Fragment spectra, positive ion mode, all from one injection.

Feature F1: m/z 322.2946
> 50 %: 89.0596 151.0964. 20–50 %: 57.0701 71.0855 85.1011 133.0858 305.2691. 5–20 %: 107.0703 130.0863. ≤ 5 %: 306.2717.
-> [M+NH4]+ of C17H36O4; probably 2-[2-(2-undecoxyethoxy)ethoxy]ethanol, CCCCCCCCCCCOCCOCCOCCO or a near isomer. Class: Organooxygen compounds. RT 416 s.
Annotated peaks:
  m/z 57.0701 C4H9+
  m/z 71.0855 C5H11+
  m/z 85.1011 C6H13+
  m/z 107.0703 C4H11O3+
  m/z 151.0964 C6H15O4+
  m/z 305.2691 C17H37O4+
Chance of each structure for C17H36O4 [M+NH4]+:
  2-[2-(2-undecoxyethoxy)ethoxy]ethanol, CCCCCCCCCCCOCCOCCOCCO 0.72
  none of these 0.28

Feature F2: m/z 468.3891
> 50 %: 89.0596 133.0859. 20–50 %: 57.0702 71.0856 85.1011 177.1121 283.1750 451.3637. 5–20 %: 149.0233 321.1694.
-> [M+NH4]+ of C24H50O7; a weak lead is Hexaethylene glycol monododecyl ether, CCCCCCCCCCCCOCCOCCOCCOCCOCCOCCO or something close to it. Class: Organooxygen compounds. RT 416 s.
Annotated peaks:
  m/z 57.0702 C4H9+
  m/z 71.0856 C5H11+
  m/z 85.1011 C6H13+
  m/z 283.1750 C12H27O7+
  m/z 451.3637 C24H51O7+
Chance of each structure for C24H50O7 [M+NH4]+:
  Hexaethylene glycol monododecyl ether, CCCCCCCCCCCCOCCOCCOCCOCCOCCOCCO 0.56
  none of these 0.44

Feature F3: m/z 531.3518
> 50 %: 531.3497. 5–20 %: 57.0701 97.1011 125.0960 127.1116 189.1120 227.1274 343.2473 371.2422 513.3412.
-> Ion formula probably C28H51O9+. RT 416 s.
Annotated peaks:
  m/z 57.0701 C4H9+
  m/z 97.1011 C7H13+
  m/z 125.0960 C8H13O+
  m/z 127.1116 C8H15O+
  m/z 189.1120 C9H17O4+
  m/z 227.1274 C12H19O4+
  m/z 343.2473 C19H35O5+
  m/z 371.2422 C20H35O6+
  m/z 513.3412 C28H49O8+
  m/z 531.3497 C28H51O9+ (precursor)

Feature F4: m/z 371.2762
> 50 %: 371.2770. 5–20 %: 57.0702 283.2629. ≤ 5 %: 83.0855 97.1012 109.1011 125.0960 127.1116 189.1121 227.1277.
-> Likely formula C19H40O5 ([M+Na]+, ion C19H40NaO5+). Class: Organooxygen compounds. This ion alone may not settle the call. RT 416 s.
Annotated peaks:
  m/z 57.0702 C4H9+
  m/z 83.0855 C6H11+
  m/z 97.1012 C7H13+
  m/z 109.1011 C8H13+
  m/z 125.0960 C8H13O+
  m/z 127.1116 C8H15O+
  m/z 189.1121 C9H17O4+
  m/z 283.2629 C18H35O2+
  m/z 371.2770 C19H40NaO5+ (precursor)

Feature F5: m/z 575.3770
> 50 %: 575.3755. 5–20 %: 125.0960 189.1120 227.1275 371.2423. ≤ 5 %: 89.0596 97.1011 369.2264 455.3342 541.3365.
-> Likely formula C28H56O10 ([M+Na]+, ion C28H56NaO10+). RT 417 s.
Annotated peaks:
  m/z 89.0596 C4H9O2+
  m/z 97.1011 C7H13+
  m/z 125.0960 C8H13O+
  m/z 189.1120 C9H17O4+
  m/z 227.1275 C12H19O4+
  m/z 455.3342 C24H48NaO6+
  m/z 575.3755 C28H56NaO10+ (precursor)

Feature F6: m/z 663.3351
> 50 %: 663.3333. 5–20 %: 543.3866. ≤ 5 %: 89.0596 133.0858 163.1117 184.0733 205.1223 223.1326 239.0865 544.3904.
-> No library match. Formula: undetermined. Fragments with one fitting formula: 163.1117 C11H15O+, 133.0858 C6H13O3+, 89.0596 C4H9O2+. Possible markers: 89.0596 (polyethylene glycol unit). RT 417 s.

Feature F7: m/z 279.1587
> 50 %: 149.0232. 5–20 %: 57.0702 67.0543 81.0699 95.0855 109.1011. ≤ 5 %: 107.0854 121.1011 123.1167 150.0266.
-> Likely formula C16H22O4 ([M+H]+, ion C16H23O4+). Class: Benzene and substituted derivatives. RT 417 s.
Annotated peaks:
  m/z 57.0702 C4H9+
  m/z 67.0543 C5H7+
  m/z 81.0699 C6H9+
  m/z 95.0855 C7H11+
  m/z 109.1011 C8H13+
  m/z 149.0232 C8H5O3+
Chance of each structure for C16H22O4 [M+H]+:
  Dibutyl phthalate, CCCCOC(=O)c1ccccc1C(=O)OCCCC 0.30
  Diisobutyl phthalate, CC(C)COC(=O)c1ccccc1C(=O)OCC(C)C 0.06
  none of these 0.64

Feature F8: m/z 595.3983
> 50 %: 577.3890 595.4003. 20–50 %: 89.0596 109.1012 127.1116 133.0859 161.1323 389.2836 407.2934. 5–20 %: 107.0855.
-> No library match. Formula: undetermined. Neutral losses: H2O to 577.3890. Fragments with one fitting formula: 161.1323 C12H17+, 133.0859 C6H13O3+, 127.1116 C8H15O+, 109.1012 C8H13+, 107.0855 C8H11+, 89.0596 C4H9O2+. Possible markers: 133.0859 (polyethylene glycol unit), 89.0596 (polyethylene glycol unit). RT 419 s.

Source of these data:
Source given for the study: built environment
Instrument: Q Exactive
Study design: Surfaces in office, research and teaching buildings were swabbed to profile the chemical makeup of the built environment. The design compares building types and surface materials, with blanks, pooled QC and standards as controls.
Material: wood surface swab
Method: C18 positive ESI Q Exactive Plus
Setting: teaching building
Extract: 50% ethanol
Surface location: couch_Rarmrest
Data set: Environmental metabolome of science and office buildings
